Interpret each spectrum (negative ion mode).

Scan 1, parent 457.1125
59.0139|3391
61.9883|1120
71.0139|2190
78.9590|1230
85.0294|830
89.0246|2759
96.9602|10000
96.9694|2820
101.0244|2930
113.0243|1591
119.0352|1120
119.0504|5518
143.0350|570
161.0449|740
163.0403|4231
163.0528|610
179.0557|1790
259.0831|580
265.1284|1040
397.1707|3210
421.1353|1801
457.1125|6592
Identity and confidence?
Low-mass fragments fit 143.0350 C6H7O4-, 119.0352 C4H7O4-, 113.0243 C5H5O3-, 101.0244 C4H5O3-, 89.0246 C3H5O3-, 85.0294 C4H5O2-, 71.0139 C3H3O2-, 59.0139 C2H3O2-. Possible markers: 113.0243 (hexuronic acid or hexose fragment), 89.0246 (lactate). Energy setting: 27.5.

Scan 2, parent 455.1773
59.0138|6680 (C2H3O2-)
69.0346|620 (C4H5O-)
71.0138|6782 (C3H3O2-)
73.0296|880 (C3H5O2-)
75.0088|1700 (C2H3O3-)
79.9574|2159
83.0140|610 (C4H3O2-)
85.0294|1429 (C4H5O2-)
89.0245|10000 (C3H5O3-)
95.9523|1360
96.9601|5952
97.0295|630 (C5H5O2-)
101.0245|2520 (C4H5O3-)
101.0608|7231 (C5H9O2-)
113.0246|840 (C5H5O3-)
125.0246|2939 (C6H5O3-)
131.0350|2469 (C5H7O4-)
149.0456|4990 (C5H9O5-)
161.0247|930 (C9H5O3-)
191.0562|3660 (C7H11O6-)
293.0879|9028 (C11H17O9-)
395.1529|880
What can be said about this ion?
C18H31O13-; most likely C16H28O11 as [M+CH3COO]-. No structure assigned. Energy setting: 27.5.

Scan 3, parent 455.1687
78.9590|2920 (O3P-)
83.0502|910 (C5H7O-)
152.9958|4060 (C3H6O5P-)
163.1127|680 (C11H15O-)
165.1286|530 (C11H17O-)
171.0071|390
191.0560|730 (C7H11O6-)
209.1182|10000 (C12H17O3-)
210.1217|530
227.0323|340
227.1287|1150 (C12H19O4-)
395.1917|570
455.1685|9312 (C18H32O11P- precursor)
What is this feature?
Ion formula probably C18H32O11P-. Energy setting: 27.5.

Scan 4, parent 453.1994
59.0139|8159 (C2H3O2-)
71.0139|5249 (C3H3O2-)
73.0296|860 (C3H5O2-)
85.0296|830 (C4H5O2-)
87.0088|640 (C3H3O3-)
89.0245|10000 (C3H5O3-)
96.9602|370
99.0089|480 (C4H3O3-)
101.0245|4141 (C4H5O3-)
113.0246|1160 (C5H5O3-)
119.0351|990 (C4H7O4-)
131.0353|3960 (C5H7O4-)
149.0457|8320 (C5H9O5-)
191.0563|2190 (C7H11O6-)
251.0763|480
373.0559|380
393.1770|6240 (C17H29O10- (C2H4O2 lost))
394.1798|450
415.1620|1210
Annotation?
[M+CH3COO]- of C17H30O10; a weak lead is 3-Hexenylvicianoside, CCC=CCCOC1OC(COC2OCC(O)C(O)C2O)C(O)C(O)C1O or something close to it. Class: Fatty Acyls. Energy setting: 27.5.

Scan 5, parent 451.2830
78.9591|1340 (O3P-)
110.9854|1010 (CH4O4P-)
167.0115|1120 (C4H8O5P-)
283.2643|10000 (C18H35O2-)
284.2678|600
451.2831|2759 (C22H44O7P- precursor)
Which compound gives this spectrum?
Likely CCCCCCCCCCCCCCCCCC(=O)OCC(O)COP(=O)(O)OC or a close isomer (C22H45O7P, [M-H]-). Class: Glycerophospholipids. Energy setting: 27.5.
Structure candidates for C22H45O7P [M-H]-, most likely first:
- CCCCCCCCCCCCCCCCCC(=O)OCC(O)COP(=O)(O)OC 0.72
- CCCCCCCCCCCCCCCCCC(=O)OC(CO)COP(=O)(O)OC (in silico) 0.03
- something else 0.25

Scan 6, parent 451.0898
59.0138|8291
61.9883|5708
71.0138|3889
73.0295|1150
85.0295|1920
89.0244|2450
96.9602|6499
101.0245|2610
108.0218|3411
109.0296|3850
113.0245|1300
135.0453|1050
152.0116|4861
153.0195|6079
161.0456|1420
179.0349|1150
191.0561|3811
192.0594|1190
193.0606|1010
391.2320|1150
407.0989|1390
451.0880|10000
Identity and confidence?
Low-mass fragments fit 113.0245 C5H5O3-, 109.0296 C6H5O2-, 101.0245 C4H5O3-, 89.0244 C3H5O3-, 85.0295 C4H5O2-, 73.0295 C3H5O2-, 71.0138 C3H3O2-, 59.0138 C2H3O2-. Possible markers: 113.0245 (hexuronic acid or hexose fragment), 89.0244 (lactate). Energy setting: 27.5.

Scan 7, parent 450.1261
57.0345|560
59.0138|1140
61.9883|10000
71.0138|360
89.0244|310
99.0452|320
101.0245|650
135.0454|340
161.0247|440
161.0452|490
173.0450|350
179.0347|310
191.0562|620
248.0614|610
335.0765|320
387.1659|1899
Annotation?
Low-mass fragments fit 101.0245 C4H5O3-, 59.0138 C2H3O2-, 57.0345 C3H5O-. Energy setting: 27.5.

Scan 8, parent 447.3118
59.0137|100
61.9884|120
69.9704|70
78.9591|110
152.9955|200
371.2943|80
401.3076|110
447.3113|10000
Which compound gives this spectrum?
Ion formula probably C27H43O5-. Energy setting: 27.5.

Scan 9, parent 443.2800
57.0344|290 (C3H5O-)
59.0138|660 (C2H3O2-)
60.9930|170 (CHO3-)
61.9883|120
71.0142|80 (C3H3O2-)
71.0503|150 (C4H7O-)
73.0294|170 (C3H5O2-)
101.0612|90 (C5H9O2-)
138.9536|90
285.9029|90
335.2378|200 (C24H31O-)
349.2149|110
351.2691|450 (C25H35O- (C2H4O4 lost))
353.2476|100
363.2672|100
365.2484|260 (C25H33O2- (C2H6O3 lost))
381.2794|690
397.2746|370 (C26H37O3- (CH2O2 lost))
399.2907|270 (C26H39O3- (CO2 lost))
403.6762|90
415.2858|320 (C26H39O4- (CO lost))
443.2803|10000 (C27H39O5- precursor)
Identity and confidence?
Composition C27H39O5-; not identified further. Energy setting: 27.5.

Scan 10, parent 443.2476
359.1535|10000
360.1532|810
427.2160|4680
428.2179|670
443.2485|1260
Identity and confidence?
Formula candidates: C23H39O6S- (70% of fragment height). Energy setting: 27.5.

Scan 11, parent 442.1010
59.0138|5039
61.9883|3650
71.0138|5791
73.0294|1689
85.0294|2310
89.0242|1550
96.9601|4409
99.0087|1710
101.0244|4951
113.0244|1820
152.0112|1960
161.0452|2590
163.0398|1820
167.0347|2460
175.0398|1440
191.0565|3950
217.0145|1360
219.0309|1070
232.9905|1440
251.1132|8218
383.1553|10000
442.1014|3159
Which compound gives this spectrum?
Low-mass fragments fit 113.0244 C5H5O3-, 101.0244 C4H5O3-, 99.0087 C4H3O3-, 89.0242 C3H5O3-, 85.0294 C4H5O2-, 73.0294 C3H5O2-, 71.0138 C3H3O2-, 59.0138 C2H3O2-. Possible markers: 113.0244 (hexuronic acid or hexose fragment), 89.0242 (lactate). Energy setting: 27.5.

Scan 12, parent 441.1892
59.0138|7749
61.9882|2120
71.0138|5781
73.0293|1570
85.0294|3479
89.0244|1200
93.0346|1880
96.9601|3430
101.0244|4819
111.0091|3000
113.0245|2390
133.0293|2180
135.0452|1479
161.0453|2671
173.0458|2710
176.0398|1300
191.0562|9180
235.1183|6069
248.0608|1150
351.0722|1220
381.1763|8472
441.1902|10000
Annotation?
Low-mass fragments fit 173.0458 C7H9O5-, 113.0245 C5H5O3-, 111.0091 C5H3O3-, 101.0244 C4H5O3-, 93.0346 C6H5O-, 89.0244 C3H5O3-, 85.0294 C4H5O2-, 73.0293 C3H5O2-, 71.0138 C3H3O2-, 59.0138 C2H3O2-. Possible markers: 113.0245 (hexuronic acid or hexose fragment), 93.0346 (phenolate). Energy setting: 27.5.

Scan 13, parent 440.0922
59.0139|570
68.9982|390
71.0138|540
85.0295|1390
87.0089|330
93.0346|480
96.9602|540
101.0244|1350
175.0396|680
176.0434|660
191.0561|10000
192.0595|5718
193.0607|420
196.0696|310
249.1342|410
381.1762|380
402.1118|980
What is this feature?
Low-mass fragments fit 101.0244 C4H5O3-, 85.0295 C4H5O2-, 71.0138 C3H3O2-, 59.0139 C2H3O2-. Energy setting: 27.5.

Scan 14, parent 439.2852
69.0336|1460
83.0492|350
351.2325|430
391.2650|470 (C27H35O2- (CH4O2 lost))
403.2646|310
409.2755|330
421.2746|10000 (C28H37O3- (H2O lost))
422.2780|1270
439.2851|930 (C28H39O4- precursor)
What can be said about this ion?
C28H39O4-; most likely C28H40O4 as [M-H]-. No structure assigned. Energy setting: 27.5.

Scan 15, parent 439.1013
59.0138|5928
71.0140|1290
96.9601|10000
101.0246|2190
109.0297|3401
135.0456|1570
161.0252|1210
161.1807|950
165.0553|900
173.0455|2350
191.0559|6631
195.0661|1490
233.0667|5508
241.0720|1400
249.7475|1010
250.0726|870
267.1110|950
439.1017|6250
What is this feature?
Low-mass fragments fit 109.0297 C6H5O2-, 101.0246 C4H5O3-, 71.0140 C3H3O2-, 59.0138 C2H3O2-. Energy setting: 27.5.

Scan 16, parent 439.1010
78.9590|4641 (O3P-)
96.9604|2230
96.9696|10000 (H2O4P-)
Annotation?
Ion formula probably C16H24O12P-. Energy setting: 27.5.

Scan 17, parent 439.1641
59.0138|340
79.9574|430
96.9601|9741 (HO4S-)
241.0026|560 (C6H9O8S-)
439.1639|10000 (C18H31O10S- precursor)
What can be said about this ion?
Ion formula probably C18H31O10S-. Energy setting: 27.5.

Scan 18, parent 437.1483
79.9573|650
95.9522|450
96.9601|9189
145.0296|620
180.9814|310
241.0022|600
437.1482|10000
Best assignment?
Formula candidates: C18H29O10S- (97% of fragment height). Energy setting: 27.5.

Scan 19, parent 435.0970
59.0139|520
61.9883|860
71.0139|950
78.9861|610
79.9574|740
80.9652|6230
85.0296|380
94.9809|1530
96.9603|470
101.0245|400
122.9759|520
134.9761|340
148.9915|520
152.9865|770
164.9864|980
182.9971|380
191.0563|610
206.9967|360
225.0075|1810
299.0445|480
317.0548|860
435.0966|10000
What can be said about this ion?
Formula candidates: C17H23O11S- (95% of fragment height). Under C17H23O11S-: fragments: 317.0548 C9H17O10S-, 299.0445 C9H15O9S-, 225.0075 C6H9O7S-, 206.9967 C6H7O6S-, 191.0563 C7H11O6-, 182.9971 C4H7O6S-, 164.9864 C4H5O5S-, 152.9865 C3H5O5S-, 148.9915 C4H5O4S-, 134.9761 C3H3O4S-, 122.9759 C2H3O4S-, 101.0245 C4H5O3-, 96.9603 HO4S-, 94.9809 CH3O3S-, 85.0296 C4H5O2-, 80.9652 HO3S-, 78.9861 CH3O2S-, 71.0139 C3H3O2-, 59.0139 C2H3O2-. Energy setting: 27.5.

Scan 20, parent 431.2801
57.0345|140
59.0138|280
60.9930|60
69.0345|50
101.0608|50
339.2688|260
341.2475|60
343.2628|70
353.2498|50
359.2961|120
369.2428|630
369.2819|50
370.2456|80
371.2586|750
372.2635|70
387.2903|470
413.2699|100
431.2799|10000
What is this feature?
Composition C26H39O5-; not identified further. Energy setting: 27.5.

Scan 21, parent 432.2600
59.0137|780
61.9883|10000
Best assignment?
Low-mass fragments fit 59.0137 C2H3O2-. Formula candidates: C21H38NO8- (80% of fragment height). Energy setting: 27.5.

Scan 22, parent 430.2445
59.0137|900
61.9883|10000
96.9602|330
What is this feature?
Low-mass fragments fit 59.0137 C2H3O2-. Formula candidates: C21H36NO8- (75% of fragment height). Energy setting: 27.5.

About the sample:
Species named by the depositors: Gardenia jasminoides
Acquired on: Q Exactive
Data set: Reference metabolome of Gardenia jasminoides, several tissues, redundant spectra removed
